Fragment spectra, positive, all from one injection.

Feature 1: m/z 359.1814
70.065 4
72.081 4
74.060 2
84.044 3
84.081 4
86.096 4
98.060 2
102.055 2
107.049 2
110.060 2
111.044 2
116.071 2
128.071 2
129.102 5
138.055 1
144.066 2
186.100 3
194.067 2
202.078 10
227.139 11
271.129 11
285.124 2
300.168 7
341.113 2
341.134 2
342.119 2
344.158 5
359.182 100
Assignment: Tentative composition C16H27N2O7+. Confidence 0.65. Eluted at 2.1 min.
Fragment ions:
- 359.182 C16H27N2O7+ precursor
- 344.158 C15H24N2O7+•
- 300.168 C14H24N2O5+•
- 271.129 C12H19N2O5+ loss of C4H8O2
- 227.139 C11H19N2O3+
- 144.066 C6H10NO3+
- 138.055 C7H8NO2+
- 129.102 C6H13N2O+
- 128.071 C6H10NO2+
- 116.071 C5H10NO2+
- 111.044 C6H7O2+
- 110.060 C6H8NO+
- 107.049 C7H7O+
- 102.055 C4H8NO2+
- 98.060 C5H8NO+
- 86.096 C5H12N+
- 84.081 C5H10N+
- 84.044 C4H6NO+
- 74.060 C3H8NO+
- 72.081 C4H10N+
- 70.065 C4H8N+

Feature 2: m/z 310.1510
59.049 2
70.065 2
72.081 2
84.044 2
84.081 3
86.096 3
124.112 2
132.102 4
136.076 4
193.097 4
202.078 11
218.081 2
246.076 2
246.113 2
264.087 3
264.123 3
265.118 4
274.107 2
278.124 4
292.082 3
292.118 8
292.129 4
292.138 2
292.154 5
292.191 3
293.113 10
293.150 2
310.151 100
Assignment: Probably not a sample metabolite as such: calcium adduct ion, CaC15H28NOS+. Confidence 0.51. Eluted at 2.1 min.

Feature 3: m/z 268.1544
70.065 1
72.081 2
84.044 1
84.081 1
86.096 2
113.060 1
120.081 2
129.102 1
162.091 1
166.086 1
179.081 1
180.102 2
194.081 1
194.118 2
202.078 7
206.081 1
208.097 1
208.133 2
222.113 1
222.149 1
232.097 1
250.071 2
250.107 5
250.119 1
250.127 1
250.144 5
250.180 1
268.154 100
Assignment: Tentative composition C14H22NO4+. Confidence 0.59. Eluted at 2.1 min.
Fragment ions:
- 268.154 C14H22NO4+ precursor
- 250.144 C14H20NO3+ loss of H2O
- 222.149 C13H20NO2+ loss of CH2O2
- 222.113 C12H16NO3+ loss of C2H6O
- 208.133 C12H18NO2+ loss of C2H4O2
- 208.097 C11H14NO3+ loss of C3H8O
- 206.081 C11H12NO3+ loss of C3H10O
- 194.118 C11H16NO2+ loss of C3H6O2
- 194.081 C10H12NO3+ loss of C4H10O
- 180.102 C10H14NO2+ loss of C4H8O2
- 166.086 C9H12NO2+
- 162.091 C10H12NO+
- 120.081 C8H10N+
- 113.060 C6H9O2+
- 86.096 C5H12N+
- 84.081 C5H10N+
- 84.044 C4H6NO+
- 72.081 C4H10N+
- 70.065 C4H8N+

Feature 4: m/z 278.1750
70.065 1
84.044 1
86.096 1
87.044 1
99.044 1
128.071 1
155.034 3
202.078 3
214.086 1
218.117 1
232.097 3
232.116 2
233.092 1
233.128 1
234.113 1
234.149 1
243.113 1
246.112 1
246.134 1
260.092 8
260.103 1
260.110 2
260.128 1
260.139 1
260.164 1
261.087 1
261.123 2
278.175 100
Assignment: Tentative composition C16H24NO3+. This scan alone may not settle the call. Eluted at 2.1 min.

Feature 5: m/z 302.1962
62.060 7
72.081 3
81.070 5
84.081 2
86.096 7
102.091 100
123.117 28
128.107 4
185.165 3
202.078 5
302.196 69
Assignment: [M+H]+ of C15H27NO5; best candidate, uncertain: CC1(C)CC(OC(=O)CCC(=O)O)CC(C)(C)N1CCO. Confidence 0.64. Eluted at 2.1 min.
Fragment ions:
- 302.196 C15H28NO5+ precursor
- 123.117 C9H15+
- 102.091 C5H12NO+
- 86.096 C5H12N+
- 81.070 C6H9+
- 62.060 C2H8NO+
Chance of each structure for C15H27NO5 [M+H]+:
- 0.64 CC1(C)CC(OC(=O)CCC(=O)O)CC(C)(C)N1CCO
- 0.05 CC1(C)CC(O)CC(C)(C)N1CCOC(=O)CCC(=O)O
- 0.04 CCON1C(C)(C)CC(OC(=O)CCC(=O)O)CC1(C)C
- 0.03 CC(O)N1C(C)(C)CC(OC(=O)CCC(=O)O)CC1(C)C
- 0.24 not listed

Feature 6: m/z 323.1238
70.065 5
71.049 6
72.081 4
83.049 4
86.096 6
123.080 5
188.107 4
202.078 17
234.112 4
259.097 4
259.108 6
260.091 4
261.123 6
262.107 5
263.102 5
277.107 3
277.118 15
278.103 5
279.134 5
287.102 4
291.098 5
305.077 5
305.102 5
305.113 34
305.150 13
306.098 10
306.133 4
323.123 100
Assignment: Tentative composition C15H19N2O6+. Confidence 0.88. Eluted at 2.1 min.
Fragment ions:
- 323.123 C15H19N2O6+ precursor
- 306.098 C15H16NO6+ loss of NH3
- 305.113 C15H17N2O5+ loss of H2O
- 291.098 C14H15N2O5+ loss of CH4O
- 287.102 C15H15N2O4+ loss of 2 H2O
- 279.134 C14H19N2O4+ loss of CO2
- 278.103 C14H16NO5+ loss of CH3NO
- 277.118 C14H17N2O4+ loss of CH2O2
- 263.102 C13H15N2O4+ loss of C2H4O2
- 262.107 C14H16NO4+ loss of CH3NO2
- 261.123 C14H17N2O3+ loss of CH2O3
- 260.091 C14H14NO4+ loss of CH5NO2
- 259.108 C14H15N2O3+ loss of CH2O2 + H2O
- 234.112 C13H16NO3+ loss of C2H3NO3
- 188.107 C12H14NO+
- 86.096 C5H12N+
- 83.049 C5H7O+
- 72.081 C4H10N+
- 71.049 C4H7O+
- 70.065 C4H8N+

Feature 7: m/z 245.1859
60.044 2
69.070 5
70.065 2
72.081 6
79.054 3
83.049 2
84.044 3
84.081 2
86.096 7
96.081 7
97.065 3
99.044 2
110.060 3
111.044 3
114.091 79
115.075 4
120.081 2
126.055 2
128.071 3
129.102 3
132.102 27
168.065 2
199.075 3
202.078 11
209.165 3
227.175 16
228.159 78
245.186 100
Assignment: [M+H]+ of C12H24N2O3, probably N-(6-aminohexanoyl)-6-aminohexanoic acid, NCCCCCC(=O)NCCCCCC(=O)O. Likely class: Fatty Acyls. Confidence 0.72. Eluted at 2.2 min.
Fragment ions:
- 245.186 C12H25N2O3+ precursor
- 228.159 C12H22NO3+ loss of NH3
- 227.175 C12H23N2O2+ loss of H2O
- 132.102 C6H14NO2+ (piece *NCCCCCC(=O)O)
- 115.075 C6H11O2+ (piece *CCCCCC(=O)O)
- 114.091 C6H12NO+ (piece *C(=O)CCCCCN)
- 97.065 C6H9O+
- 96.081 C6H10N+
- 86.096 C5H12N+ (piece *CCCCCN)
- 84.044 C4H6NO+
- 72.081 C4H10N+ (piece *CCCCN)
- 69.070 C5H9+
Chance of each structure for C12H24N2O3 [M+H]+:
- 0.72 N-(6-aminohexanoyl)-6-aminohexanoic acid, NCCCCCC(=O)NCCCCCC(=O)O
- 0.28 not listed

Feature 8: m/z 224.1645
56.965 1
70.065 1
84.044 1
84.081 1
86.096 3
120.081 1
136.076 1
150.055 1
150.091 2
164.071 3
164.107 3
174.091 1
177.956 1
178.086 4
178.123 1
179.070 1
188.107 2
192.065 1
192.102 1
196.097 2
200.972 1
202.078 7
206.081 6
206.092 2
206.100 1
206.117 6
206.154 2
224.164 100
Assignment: Tentative composition C13H22NO2+. The call may need more than this one scan. Eluted at 2.2 min.

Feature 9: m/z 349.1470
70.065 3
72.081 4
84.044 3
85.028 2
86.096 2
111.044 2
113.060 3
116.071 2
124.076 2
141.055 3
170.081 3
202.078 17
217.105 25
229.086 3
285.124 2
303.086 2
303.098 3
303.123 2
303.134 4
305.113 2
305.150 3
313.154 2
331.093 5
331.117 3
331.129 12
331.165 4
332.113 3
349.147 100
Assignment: Neutral losses: C5H8O4 to 217.105. Low-mass fragments fit 170.081 C8H12NO3+, 141.055 C7H9O3+, 124.076 C7H10NO+, 116.071 C5H10NO2+, 113.060 C6H9O2+, 111.044 C6H7O2+, 86.096 C5H12N+, 85.028 C4H5O2+, 84.044 C4H6NO+, 72.081 C4H10N+, 70.065 C4H8N+. Eluted at 2.2 min.

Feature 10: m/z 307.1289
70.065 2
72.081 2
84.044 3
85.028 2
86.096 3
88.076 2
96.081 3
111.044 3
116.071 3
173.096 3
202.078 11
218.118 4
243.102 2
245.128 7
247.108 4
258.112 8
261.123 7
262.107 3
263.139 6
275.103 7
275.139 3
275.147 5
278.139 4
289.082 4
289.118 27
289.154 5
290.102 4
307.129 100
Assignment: Ion C15H19N2O5+, likely [M+H]+ of C15H18N2O5; structure open. Confidence 0.77. Eluted at 2.2 min.
Fragment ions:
- 307.129 C15H19N2O5+ precursor
- 290.102 C15H16NO5+ loss of NH3
- 289.118 C15H17N2O4+ loss of H2O
- 275.103 C14H15N2O4+ loss of CH4O
- 263.139 C14H19N2O3+ loss of CO2
- 262.107 C14H16NO4+ loss of CH3NO
- 261.123 C14H17N2O3+ loss of CH2O2
- 247.108 C13H15N2O3+ loss of C2H4O2
- 245.128 C14H17N2O2+ loss of CH2O3
- 218.118 C13H16NO2+ loss of C2H3NO3
- 173.096 C12H13O+
- 116.071 C5H10NO2+
- 111.044 C6H7O2+
- 96.081 C6H10N+
- 88.076 C4H10NO+
- 86.096 C5H12N+
- 85.028 C4H5O2+
- 84.044 C4H6NO+
- 72.081 C4H10N+
- 70.065 C4H8N+

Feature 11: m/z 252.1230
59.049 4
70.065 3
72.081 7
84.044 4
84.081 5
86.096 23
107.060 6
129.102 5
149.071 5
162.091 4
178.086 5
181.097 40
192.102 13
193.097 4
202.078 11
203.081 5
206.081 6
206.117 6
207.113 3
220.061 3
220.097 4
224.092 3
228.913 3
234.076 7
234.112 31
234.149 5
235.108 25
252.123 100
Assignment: Ion C13H18NO4+, likely [M+H]+ of C13H17NO4; structure open. Eluted at 2.2 min.

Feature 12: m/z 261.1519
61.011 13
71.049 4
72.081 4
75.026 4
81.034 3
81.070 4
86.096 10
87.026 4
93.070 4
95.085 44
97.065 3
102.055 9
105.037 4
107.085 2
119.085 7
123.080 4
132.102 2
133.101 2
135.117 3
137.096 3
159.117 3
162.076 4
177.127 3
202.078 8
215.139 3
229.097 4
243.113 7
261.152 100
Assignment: Low-mass fragments fit 132.102 C6H14NO2+, 97.065 C6H9O+, 95.085 C7H11+, 81.070 C6H9+, 72.081 C4H10N+, 71.049 C4H7O+. Eluted at 2.3 min.

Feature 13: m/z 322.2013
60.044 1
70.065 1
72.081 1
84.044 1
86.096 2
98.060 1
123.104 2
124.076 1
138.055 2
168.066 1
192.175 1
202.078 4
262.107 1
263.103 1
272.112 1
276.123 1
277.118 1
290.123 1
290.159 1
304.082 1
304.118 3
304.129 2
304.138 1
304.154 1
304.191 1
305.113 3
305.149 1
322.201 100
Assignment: The ion is C18H28NO4+. Eluted at 2.3 min.

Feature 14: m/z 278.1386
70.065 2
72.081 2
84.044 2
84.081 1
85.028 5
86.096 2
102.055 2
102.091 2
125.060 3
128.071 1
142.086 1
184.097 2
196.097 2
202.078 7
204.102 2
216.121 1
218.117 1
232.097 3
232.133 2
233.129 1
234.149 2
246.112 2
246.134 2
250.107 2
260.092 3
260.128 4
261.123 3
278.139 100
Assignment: Tentative composition C15H20NO4+. Confidence 0.84. Eluted at 2.3 min.
Fragment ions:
- 278.139 C15H20NO4+ precursor
- 260.128 C15H18NO3+ loss of H2O
- 250.107 C13H16NO4+ loss of C2H4
- 246.112 C14H16NO3+ loss of CH4O
- 234.149 C14H20NO2+ loss of CO2
- 232.133 C14H18NO2+ loss of CH2O2
- 232.097 C13H14NO3+ loss of C2H6O
- 218.117 C13H16NO2+ loss of C2H4O2
- 204.102 C12H14NO2+ loss of C3H6O2
- 196.097 C10H14NO3+ loss of C5H6O
- 184.097 C9H14NO3+ loss of C6H6O
- 142.086 C7H12NO2+
- 128.071 C6H10NO2+
- 125.060 C7H9O2+
- 102.091 C5H12NO+
- 102.055 C4H8NO2+
- 86.096 C5H12N+
- 85.028 C4H5O2+
- 84.081 C5H10N+
- 84.044 C4H6NO+
- 72.081 C4H10N+
- 70.065 C4H8N+

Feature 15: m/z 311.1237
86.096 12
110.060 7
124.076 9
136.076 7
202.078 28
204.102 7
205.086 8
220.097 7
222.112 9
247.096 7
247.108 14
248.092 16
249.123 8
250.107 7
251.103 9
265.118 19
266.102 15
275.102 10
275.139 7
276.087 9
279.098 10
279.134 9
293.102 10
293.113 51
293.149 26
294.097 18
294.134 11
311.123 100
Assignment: Ion C14H19N2O6+, likely [M+H]+ of C14H18N2O6; structure open. Confidence 0.84. Eluted at 2.3 min.
Fragment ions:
- 311.123 C14H19N2O6+ precursor
- 294.097 C14H16NO6+ loss of NH3
- 293.113 C14H17N2O5+ loss of H2O
- 279.098 C13H15N2O5+ loss of CH4O
- 276.087 C14H14NO5+ loss of H2O + NH3
- 275.102 C14H15N2O4+ loss of 2 H2O
- 266.102 C13H16NO5+ loss of CH3NO
- 265.118 C13H17N2O4+ loss of CH2O2
- 251.103 C12H15N2O4+ loss of C2H4O2
- 250.107 C13H16NO4+ loss of CH3NO2
- 249.123 C13H17N2O3+ loss of CH2O3
- 248.092 C13H14NO4+ loss of CH5NO2
- 247.108 C13H15N2O3+ loss of CH2O2 + H2O
- 222.112 C12H16NO3+ loss of C2H3NO3
- 220.097 C12H14NO3+ loss of C2H5NO3
- 205.086 C12H13O3+
- 204.102 C12H14NO2+
- 136.076 C8H10NO+
- 124.076 C7H10NO+
- 110.060 C6H8NO+
- 86.096 C5H12N+
Chance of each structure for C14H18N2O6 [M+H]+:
- 0.32 NC(=O)CCC(NC(Cc1ccc(O)cc1)C(=O)O)C(=O)O
- 0.11 O=C(O)CCCCN=CC=C1C=C(C(=O)O)NC(C(=O)O)C1
- 0.05 Glutamyltyrosine, NC(CCC(=O)NC(Cc1ccc(O)cc1)C(=O)O)C(=O)O
- 0.04 Valine-betaxanthin, CC(C)C(N=CC=C1C=C(C(=O)O)NC(C(=O)O)C1)C(=O)O
- 0.48 not listed

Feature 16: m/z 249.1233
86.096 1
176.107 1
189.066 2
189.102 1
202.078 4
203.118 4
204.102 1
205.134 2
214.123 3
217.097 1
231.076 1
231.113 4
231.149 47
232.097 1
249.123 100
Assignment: The ion is C13H17N2O3+. This scan alone may not settle the call. Eluted at 2.3 min.

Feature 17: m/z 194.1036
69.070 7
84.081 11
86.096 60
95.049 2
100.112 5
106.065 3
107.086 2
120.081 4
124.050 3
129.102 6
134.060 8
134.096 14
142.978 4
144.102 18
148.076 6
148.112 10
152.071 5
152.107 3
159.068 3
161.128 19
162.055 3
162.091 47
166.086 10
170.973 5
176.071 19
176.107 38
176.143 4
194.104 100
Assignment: Tentative composition C8H12N5O+. The call may need more than this one scan. Eluted at 2.3 min.

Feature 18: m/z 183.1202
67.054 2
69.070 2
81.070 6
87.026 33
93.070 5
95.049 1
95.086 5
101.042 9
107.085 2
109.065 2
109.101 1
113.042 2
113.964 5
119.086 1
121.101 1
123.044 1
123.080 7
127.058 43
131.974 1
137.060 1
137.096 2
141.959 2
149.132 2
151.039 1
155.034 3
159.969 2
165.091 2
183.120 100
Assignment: Tentative composition C11H19S+. Confidence 0.76. Eluted at 2.4 min.
Fragment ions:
- 183.120 C11H19S+ precursor
- 149.132 C11H17+ loss of H2S
- 127.058 C7H11S+ loss of C4H8
- 113.042 C6H9S+ loss of C5H10
- 107.085 C8H11+ loss of C3H8S
- 101.042 C5H9S+ loss of C6H10
- 95.086 C7H11+ loss of C4H8S
- 93.070 C7H9+ loss of C4H10S
- 87.026 C4H7S+ loss of C7H12
- 81.070 C6H9+
- 69.070 C5H9+

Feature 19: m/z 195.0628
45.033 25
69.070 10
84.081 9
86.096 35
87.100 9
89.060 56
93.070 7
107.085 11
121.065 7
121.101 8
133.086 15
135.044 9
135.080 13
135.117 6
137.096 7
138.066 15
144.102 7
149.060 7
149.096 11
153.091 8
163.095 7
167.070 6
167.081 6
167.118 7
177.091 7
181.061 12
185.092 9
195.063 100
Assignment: Low-mass fragments fit 138.066 C6H8N3O+, 93.070 C7H9+, 89.060 C4H9O2+, 69.070 C5H9+, 45.033 C2H5O+. Commonly read as 89.060 (polyethylene glycol unit), though other structures fit. Eluted at 2.4 min.

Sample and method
Acquired on: Orbitrap Exploris 120
Preparation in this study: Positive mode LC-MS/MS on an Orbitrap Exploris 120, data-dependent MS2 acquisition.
Sample metadata: material: marine dissolved organic matter; method: positive mode, MS2, Orbitrap Exploris 120
Data set: DOM Interlab LCMS Study - Lab 19
